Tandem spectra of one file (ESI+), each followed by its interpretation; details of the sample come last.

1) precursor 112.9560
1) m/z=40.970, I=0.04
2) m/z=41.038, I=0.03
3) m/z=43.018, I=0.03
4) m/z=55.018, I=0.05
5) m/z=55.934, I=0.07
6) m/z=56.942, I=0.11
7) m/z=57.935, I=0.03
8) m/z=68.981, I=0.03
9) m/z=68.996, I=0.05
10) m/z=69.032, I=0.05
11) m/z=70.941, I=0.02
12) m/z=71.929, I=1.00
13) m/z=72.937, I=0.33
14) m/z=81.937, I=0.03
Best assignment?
Reads as inorganic or metal-containing ion. (p = 0.80).

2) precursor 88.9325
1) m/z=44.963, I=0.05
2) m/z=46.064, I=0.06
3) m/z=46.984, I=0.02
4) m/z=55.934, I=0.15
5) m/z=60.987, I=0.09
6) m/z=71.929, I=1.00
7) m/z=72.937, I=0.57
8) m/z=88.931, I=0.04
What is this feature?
Reads as inorganic or metal-containing ion. (p = 0.80).

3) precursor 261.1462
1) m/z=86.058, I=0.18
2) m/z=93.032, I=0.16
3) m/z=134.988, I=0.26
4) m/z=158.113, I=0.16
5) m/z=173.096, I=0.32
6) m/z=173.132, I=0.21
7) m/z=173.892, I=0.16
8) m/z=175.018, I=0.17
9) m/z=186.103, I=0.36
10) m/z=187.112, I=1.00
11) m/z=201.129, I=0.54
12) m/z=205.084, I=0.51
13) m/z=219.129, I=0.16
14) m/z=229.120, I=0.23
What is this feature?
Formula: undetermined. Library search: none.

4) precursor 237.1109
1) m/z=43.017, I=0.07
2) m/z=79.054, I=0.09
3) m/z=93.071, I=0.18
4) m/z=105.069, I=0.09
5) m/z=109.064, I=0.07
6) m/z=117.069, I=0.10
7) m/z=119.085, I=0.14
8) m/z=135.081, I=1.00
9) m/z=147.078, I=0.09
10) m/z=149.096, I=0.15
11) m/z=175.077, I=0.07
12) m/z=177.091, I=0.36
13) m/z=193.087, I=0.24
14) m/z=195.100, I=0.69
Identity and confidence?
Neutral losses: C2H2O to 195.100. Fragments with one fitting formula: 149.096 C10H13O+, 119.085 C9H11+, 117.069 C9H9+, 79.054 C6H7+, 43.017 C2H3O+. Formula: undetermined. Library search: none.

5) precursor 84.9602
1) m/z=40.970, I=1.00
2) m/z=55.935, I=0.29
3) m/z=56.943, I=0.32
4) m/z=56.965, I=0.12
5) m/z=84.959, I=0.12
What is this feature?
Reads as inorganic or metal-containing ion. (p = 0.80).

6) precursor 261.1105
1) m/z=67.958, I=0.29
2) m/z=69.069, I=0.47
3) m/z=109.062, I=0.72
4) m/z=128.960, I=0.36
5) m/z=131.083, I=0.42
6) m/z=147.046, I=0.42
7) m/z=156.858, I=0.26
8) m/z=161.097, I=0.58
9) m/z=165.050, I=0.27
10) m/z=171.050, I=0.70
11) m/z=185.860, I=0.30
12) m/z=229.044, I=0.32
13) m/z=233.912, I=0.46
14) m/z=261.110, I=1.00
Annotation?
Ion formula probably C13H18NaO4+. Much of the strong signal is not assigned to this ion.

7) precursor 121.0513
1) m/z=43.029, I=0.01
2) m/z=52.018, I=0.07 = C3H2N+ (C2H3N3 lost)
3) m/z=60.987, I=0.02
4) m/z=67.030, I=0.22 = C3H3N2+ (C2H2N2 lost)
5) m/z=77.038, I=0.02
6) m/z=79.054, I=0.02
7) m/z=79.941, I=0.02
8) m/z=91.054, I=0.01
9) m/z=94.040, I=0.64 = C4H4N3+ (HCN lost)
10) m/z=121.051, I=1.00 = C5H5N4+ (precursor)
Identity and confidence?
Likely Purine, c1ncc2nc[nH]c2n1 (C5H4N4, [M+H]+). (p = 0.85).
Chance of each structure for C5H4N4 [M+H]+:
  0.85 Purine, c1ncc2nc[nH]c2n1
  0.15 something else

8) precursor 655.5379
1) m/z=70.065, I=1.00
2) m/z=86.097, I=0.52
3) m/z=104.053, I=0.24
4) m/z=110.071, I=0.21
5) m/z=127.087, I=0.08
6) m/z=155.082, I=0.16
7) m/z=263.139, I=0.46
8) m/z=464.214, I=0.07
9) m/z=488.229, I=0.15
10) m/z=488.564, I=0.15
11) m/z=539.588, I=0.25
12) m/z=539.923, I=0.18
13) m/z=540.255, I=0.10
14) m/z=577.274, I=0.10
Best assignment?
Fragments with one fitting formula: 155.082 C7H11N2O2+, 127.087 C6H11N2O+, 110.071 C5H8N3+, 86.097 C5H12N+, 70.065 C4H8N+. Formula: undetermined. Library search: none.

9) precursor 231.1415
1) m/z=55.019, I=0.10 = C3H3O+ (C9H20OS lost)
2) m/z=55.055, I=0.20 = C4H7+ (C8H16O2S lost)
3) m/z=61.010, I=0.24 = C2H5S+ (C10H18O2 lost)
4) m/z=69.070, I=1.00 = C5H9+ (C7H14O2S lost)
5) m/z=81.071, I=0.08 = C6H9+ (C6H14O2S lost)
6) m/z=83.086, I=0.09 = C6H11+ (C6H12O2S lost)
7) m/z=84.960, I=0.09
8) m/z=93.069, I=0.12 = C7H9+ (C5H14O2S lost)
9) m/z=95.086, I=0.09 = C7H11+ (C5H12O2S lost)
10) m/z=97.065, I=0.22 = C6H9O+ (C6H14OS lost)
11) m/z=107.086, I=0.24 = C8H11+ (C4H12O2S lost)
12) m/z=111.080, I=0.07 = C7H11O+ (C5H12OS lost)
13) m/z=135.117, I=0.08 = C10H15+ (C2H8O2S lost)
14) m/z=156.891, I=0.08
Which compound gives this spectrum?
Ion formula probably C12H23O2S+. This spectrum alone may not be enough to confirm it. (p = 0.80).

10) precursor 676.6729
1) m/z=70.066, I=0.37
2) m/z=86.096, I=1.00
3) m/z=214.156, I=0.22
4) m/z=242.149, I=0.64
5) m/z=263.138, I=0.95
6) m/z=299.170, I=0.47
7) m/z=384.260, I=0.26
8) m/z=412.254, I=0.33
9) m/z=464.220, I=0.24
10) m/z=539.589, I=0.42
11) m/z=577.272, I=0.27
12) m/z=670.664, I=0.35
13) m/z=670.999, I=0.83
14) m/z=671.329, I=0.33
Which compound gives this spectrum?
Fragments with one fitting formula: 86.096 C5H12N+, 70.066 C4H8N+. Formula: undetermined. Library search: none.

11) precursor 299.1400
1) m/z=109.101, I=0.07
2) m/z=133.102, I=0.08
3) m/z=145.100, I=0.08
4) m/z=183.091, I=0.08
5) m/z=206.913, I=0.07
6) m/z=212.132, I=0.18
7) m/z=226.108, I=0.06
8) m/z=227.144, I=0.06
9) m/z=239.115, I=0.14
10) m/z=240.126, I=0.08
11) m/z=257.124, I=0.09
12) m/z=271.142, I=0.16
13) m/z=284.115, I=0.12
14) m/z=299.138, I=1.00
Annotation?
Ion formula probably C17H19N2O3+. This scan alone may not settle the call.

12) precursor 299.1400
1) m/z=211.122, I=0.04 = C14H15N2+ (C3H4O3 lost)
2) m/z=212.130, I=0.13
3) m/z=225.101, I=0.10
4) m/z=226.111, I=0.04
5) m/z=239.117, I=0.07 = C15H15N2O+ (C2H4O2 lost)
6) m/z=240.126, I=0.08 = C15H16N2O+•
7) m/z=254.120, I=0.08
8) m/z=255.118, I=0.04
9) m/z=256.122, I=0.04
10) m/z=257.130, I=0.07
11) m/z=271.144, I=0.53 = C16H19N2O2+ (CO lost)
12) m/z=282.112, I=0.06 = C17H16NO3+ (NH3 lost)
13) m/z=284.116, I=0.12 = C16H16N2O3+•
14) m/z=299.139, I=1.00 = C17H19N2O3+ (precursor)
Annotation?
Ion formula C17H19N2O3+; adduct and structure open. This scan alone may not settle the call. (p = 0.95).

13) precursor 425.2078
1) m/z=40.961, I=0.03
2) m/z=87.093, I=0.06
3) m/z=106.064, I=0.06 = C7H8N+
4) m/z=117.072, I=0.05
5) m/z=144.093, I=0.04
6) m/z=161.129, I=0.03
7) m/z=190.086, I=0.22 = C11H12NO2+
8) m/z=193.028, I=0.04
9) m/z=197.118, I=0.04
10) m/z=235.104, I=0.03
11) m/z=286.138, I=0.04
12) m/z=351.169, I=1.00 = C21H23N2O3+ (C3H6O2 lost)
13) m/z=352.176, I=0.08
14) m/z=425.206, I=0.41 = C24H29N2O5+ (precursor)
What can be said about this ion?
[M+H]+ of C24H28N2O5; probably benazepril, CCOC(=O)C(CCc1ccccc1)NC1CCc2ccccc2N(CC(=O)O)C1=O or a near isomer. Likely class: Carboxylic acids and derivatives. (p = 0.83).
Chance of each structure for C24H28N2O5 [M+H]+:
  0.83 benazepril, CCOC(=O)C(CCc1ccccc1)NC1CCc2ccccc2N(CC(=O)O)C1=O
  0.17 something else

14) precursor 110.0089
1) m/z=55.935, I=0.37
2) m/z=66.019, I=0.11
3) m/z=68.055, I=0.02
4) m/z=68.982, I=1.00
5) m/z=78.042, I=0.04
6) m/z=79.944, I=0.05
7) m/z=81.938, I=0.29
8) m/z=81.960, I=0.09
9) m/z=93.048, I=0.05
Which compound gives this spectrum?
Reads as inorganic or metal-containing ion. (p = 0.80).

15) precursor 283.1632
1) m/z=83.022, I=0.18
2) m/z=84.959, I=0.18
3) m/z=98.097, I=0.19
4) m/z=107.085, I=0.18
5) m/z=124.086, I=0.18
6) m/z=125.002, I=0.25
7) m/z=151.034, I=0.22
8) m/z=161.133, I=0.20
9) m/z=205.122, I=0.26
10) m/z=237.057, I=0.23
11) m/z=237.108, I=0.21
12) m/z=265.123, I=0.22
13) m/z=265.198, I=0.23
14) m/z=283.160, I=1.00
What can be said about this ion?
Fragments with one fitting formula: 107.085 C8H11+, 98.097 C6H12N+. Formula: undetermined. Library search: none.

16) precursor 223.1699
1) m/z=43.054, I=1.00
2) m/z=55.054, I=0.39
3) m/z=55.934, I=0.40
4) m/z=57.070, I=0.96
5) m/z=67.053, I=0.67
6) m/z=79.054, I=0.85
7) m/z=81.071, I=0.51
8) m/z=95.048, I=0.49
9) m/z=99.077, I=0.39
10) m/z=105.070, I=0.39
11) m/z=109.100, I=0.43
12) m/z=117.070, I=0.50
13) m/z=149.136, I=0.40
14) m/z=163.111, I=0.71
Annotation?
Ion formula C14H23O2+; adduct and structure open.

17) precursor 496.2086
1) m/z=194.082, I=0.04 = C10H12NO3+
2) m/z=285.122, I=0.19 = C16H17N2O3+
3) m/z=299.138, I=0.05 = C17H19N2O3+ (C9H11NO4 lost)
4) m/z=301.118, I=0.10 = C16H17N2O4+ (C10H13NO3 lost)
5) m/z=303.132, I=0.47
6) m/z=304.137, I=0.06
7) m/z=377.173, I=0.06 = C22H23N3O3+•
8) m/z=405.167, I=0.04
9) m/z=450.201, I=0.34 = C25H28N3O5+ (CH2O2 lost)
10) m/z=468.212, I=0.22 = C25H30N3O6+ (CO lost)
11) m/z=469.213, I=0.04
12) m/z=478.198, I=0.60 = C26H28N3O6+ (H2O lost)
13) m/z=479.198, I=0.09
14) m/z=496.206, I=1.00 = C26H30N3O7+ (precursor)
What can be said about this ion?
Ion C26H30N3O7+, likely [M+H]+ of C26H29N3O7; structure open. Likely class: Tetrapyrroles and derivatives. (p = 0.85).

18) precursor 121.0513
1) m/z=43.029, I=0.02
2) m/z=52.018, I=0.05 = C3H2N+ (C2H3N3 lost)
3) m/z=65.039, I=0.02
4) m/z=67.029, I=0.13 = C3H3N2+ (C2H2N2 lost)
5) m/z=72.986, I=0.01
6) m/z=75.001, I=0.01
7) m/z=77.038, I=0.02
8) m/z=94.040, I=0.56 = C4H4N3+ (HCN lost)
9) m/z=121.051, I=1.00 = C5H5N4+ (precursor)
Which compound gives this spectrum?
Likely Purine, c1ncc2nc[nH]c2n1 (C5H4N4, [M+H]+). (p = 0.85).
Chance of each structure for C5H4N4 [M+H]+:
  0.85 Purine, c1ncc2nc[nH]c2n1
  0.15 something else

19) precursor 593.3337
1) m/z=102.055, I=0.01
2) m/z=132.101, I=0.01
3) m/z=180.101, I=0.01
4) m/z=343.165, I=0.05 = C19H23N2O4+
5) m/z=344.172, I=0.29 = C19H24N2O4+•
6) m/z=345.176, I=0.02
7) m/z=365.095, I=0.01
8) m/z=399.294, I=0.01
9) m/z=468.247, I=0.20 = C26H34N3O5+ (C7H11NO lost)
10) m/z=469.256, I=0.14 = C26H35N3O5+•
11) m/z=470.265, I=0.02 = C26H36N3O5+ (C7H9NO lost)
12) m/z=549.232, I=0.01
13) m/z=563.152, I=0.01
14) m/z=593.331, I=1.00 = C33H45N4O6+ (precursor)
Annotation?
Ion C33H45N4O6+, likely [M+H]+ of C33H44N4O6; structure open. Likely class: Tetrapyrroles and derivatives. (p = 0.73).
Chance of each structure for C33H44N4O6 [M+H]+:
  0.19 CCC1=C(C)C(Cc2[nH]c(C=C3N=C(CC4NC(=O)C(C)C4CC)C(C)=C3CCC(=O)O)c(CCC(=O)O)c2C)NC1=O (in silico)
  0.81 something else

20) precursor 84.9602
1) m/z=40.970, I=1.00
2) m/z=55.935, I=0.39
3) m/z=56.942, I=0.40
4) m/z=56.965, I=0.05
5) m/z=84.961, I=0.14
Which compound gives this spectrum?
Reads as inorganic or metal-containing ion. (p = 0.80).

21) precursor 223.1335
1) m/z=41.039, I=0.21 = C3H5+ (C10H14O3 lost)
2) m/z=43.055, I=0.26 = C3H7+ (C10H12O3 lost)
3) m/z=55.019, I=0.28 = C3H3O+ (C10H16O2 lost)
4) m/z=93.070, I=0.22 = C7H9+ (C6H10O3 lost)
5) m/z=105.071, I=0.19 = C8H9+ (C5H10O3 lost)
6) m/z=107.085, I=0.33 = C8H11+ (C5H8O3 lost)
7) m/z=109.064, I=0.18 = C7H9O+ (C6H10O2 lost)
8) m/z=121.064, I=1.00 = C8H9O+ (C5H10O2 lost)
9) m/z=125.060, I=0.34 = C7H9O2+ (C6H10O lost)
10) m/z=145.101, I=0.50 = C11H13+ (C2H6O3 lost)
11) m/z=149.024, I=0.39
12) m/z=163.111, I=0.64 = C11H15O+ (C2H4O2 lost)
13) m/z=167.069, I=0.33 = C9H11O3+ (C4H8 lost)
14) m/z=177.127, I=0.40 = C12H17O+ (CH2O2 lost)
What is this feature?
Ion C13H19O3+, likely [M+H]+ of C13H18O3; structure open. (p = 0.82).

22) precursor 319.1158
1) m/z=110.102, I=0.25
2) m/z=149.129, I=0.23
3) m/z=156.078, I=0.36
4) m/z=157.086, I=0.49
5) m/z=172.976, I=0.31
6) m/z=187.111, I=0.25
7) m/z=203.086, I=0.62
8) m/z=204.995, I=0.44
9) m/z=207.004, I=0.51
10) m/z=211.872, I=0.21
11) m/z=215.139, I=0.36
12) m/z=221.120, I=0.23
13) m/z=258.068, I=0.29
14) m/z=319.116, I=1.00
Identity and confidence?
Fragments with one fitting formula: 157.086 C8H13O3+. Formula: undetermined. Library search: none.

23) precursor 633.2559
1) m/z=129.101, I=0.15 = C6H13N2O+
2) m/z=187.108, I=0.12 = C8H15N2O3+
3) m/z=283.105, I=0.07
4) m/z=299.102, I=0.56 = C16H15N2O4+
5) m/z=299.137, I=0.74
6) m/z=300.125, I=0.26 = C20H16N2O+•
7) m/z=301.120, I=0.40 = C19H15N3O+•
8) m/z=315.133, I=0.33 = C17H19N2O4+
9) m/z=316.140, I=0.09 = C14H22NO7+
10) m/z=317.111, I=0.21 = C13H19NO8+•
11) m/z=590.103, I=0.07
12) m/z=615.244, I=0.76 = C33H35N4O8+ (H2O lost)
13) m/z=616.244, I=0.09
14) m/z=633.254, I=1.00 = C33H37N4O9+ (precursor)
What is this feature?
Ion formula probably C33H37N4O9+. This spectrum alone may not be enough to confirm it. (p = 0.76).

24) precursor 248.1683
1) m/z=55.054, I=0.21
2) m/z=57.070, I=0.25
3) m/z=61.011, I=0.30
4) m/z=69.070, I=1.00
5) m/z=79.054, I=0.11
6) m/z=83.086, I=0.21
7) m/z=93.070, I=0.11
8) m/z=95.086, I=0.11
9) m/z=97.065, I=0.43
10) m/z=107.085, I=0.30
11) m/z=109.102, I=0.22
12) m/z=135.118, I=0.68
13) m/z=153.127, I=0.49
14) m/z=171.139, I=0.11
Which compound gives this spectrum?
Fragments with one fitting formula: 69.070 C5H9+, 57.070 C4H9+, 55.054 C4H7+. Formula: undetermined. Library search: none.

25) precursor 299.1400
1) m/z=197.106, I=0.03
2) m/z=198.115, I=0.02 = C13H14N2+•
3) m/z=211.123, I=0.02 = C14H15N2+ (C3H4O3 lost)
4) m/z=212.133, I=0.04
5) m/z=225.102, I=0.08 = C14H13N2O+ (C3H6O2 lost)
6) m/z=226.110, I=0.04 = C14H14N2O+•
7) m/z=227.116, I=0.03
8) m/z=239.117, I=0.06 = C15H15N2O+ (C2H4O2 lost)
9) m/z=240.124, I=0.10
10) m/z=255.149, I=0.03 = C16H19N2O+ (CO2 lost)
11) m/z=257.130, I=0.06
12) m/z=271.145, I=0.14 = C16H19N2O2+ (CO lost)
13) m/z=284.116, I=0.06 = C16H16N2O3+•
14) m/z=299.139, I=1.00 = C17H19N2O3+ (precursor)
Which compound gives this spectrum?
Ion C17H19N2O3+, likely [M+H]+ of C17H18N2O3; structure open. This scan alone may not settle the call. (p = 0.75).

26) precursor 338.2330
1) m/z=57.070, I=0.06 = C4H9+
2) m/z=60.081, I=0.34 = C3H10N+
3) m/z=79.054, I=0.11 = C6H7+
4) m/z=81.070, I=0.05 = C6H9+
5) m/z=83.049, I=0.10 = C5H7O+
6) m/z=85.028, I=1.00 = C4H5O2+
7) m/z=93.070, I=0.25 = C7H9+
8) m/z=95.086, I=0.06 = C7H11+
9) m/z=107.085, I=0.10 = C8H11+
10) m/z=135.116, I=0.31 = C10H15+
11) m/z=144.102, I=0.10 = C7H14NO2+ (C12H18O2 lost)
12) m/z=157.048, I=0.10
13) m/z=177.127, I=0.06 = C12H17O+ (C7H15NO3 lost)
14) m/z=338.233, I=0.39 = C19H32NO4+ (precursor)
Which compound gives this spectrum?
Ion C19H32NO4+, likely [M+H]+ of C19H31NO4; structure open. (p = 0.80).

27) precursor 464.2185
1) m/z=86.096, I=0.02 = C5H12N+
2) m/z=178.085, I=0.01
3) m/z=223.107, I=0.01
4) m/z=297.123, I=0.37 = C17H17N2O3+ (C9H13NO2 lost)
5) m/z=298.126, I=0.02
6) m/z=343.129, I=0.01
7) m/z=391.189, I=0.01
8) m/z=404.195, I=0.02 = C24H26N3O3+ (C2H4O2 lost)
9) m/z=464.217, I=1.00 = C26H30N3O5+ (precursor)
Which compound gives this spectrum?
Ion C26H30N3O5+, likely [M+H]+ of C26H29N3O5; structure open. (p = 0.82).

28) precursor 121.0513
1) m/z=43.029, I=0.04
2) m/z=44.992, I=0.01
3) m/z=52.018, I=0.04 = C3H2N+ (C2H3N3 lost)
4) m/z=55.054, I=0.01
5) m/z=60.986, I=0.01
6) m/z=67.029, I=0.14 = C3H3N2+ (C2H2N2 lost)
7) m/z=77.038, I=0.02
8) m/z=91.053, I=0.01
9) m/z=94.040, I=0.54 = C4H4N3+ (HCN lost)
10) m/z=121.051, I=1.00 = C5H5N4+ (precursor)
Identity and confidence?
Likely Purine, c1ncc2nc[nH]c2n1 (C5H4N4, [M+H]+). (p = 0.86).
Chance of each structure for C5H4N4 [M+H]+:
  0.86 Purine, c1ncc2nc[nH]c2n1
  0.14 something else

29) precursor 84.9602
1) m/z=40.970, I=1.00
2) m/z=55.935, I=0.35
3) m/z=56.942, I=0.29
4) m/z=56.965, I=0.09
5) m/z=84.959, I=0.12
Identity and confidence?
Reads as inorganic or metal-containing ion. (p = 0.80).

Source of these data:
Sample origin: Homo sapiens
Instrument: 6545 Q-TOF LC/MS
Dose: 30 uL injection
Data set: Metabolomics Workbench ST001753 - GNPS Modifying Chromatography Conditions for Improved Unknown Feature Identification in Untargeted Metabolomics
Keywords: GNPS
MassIVE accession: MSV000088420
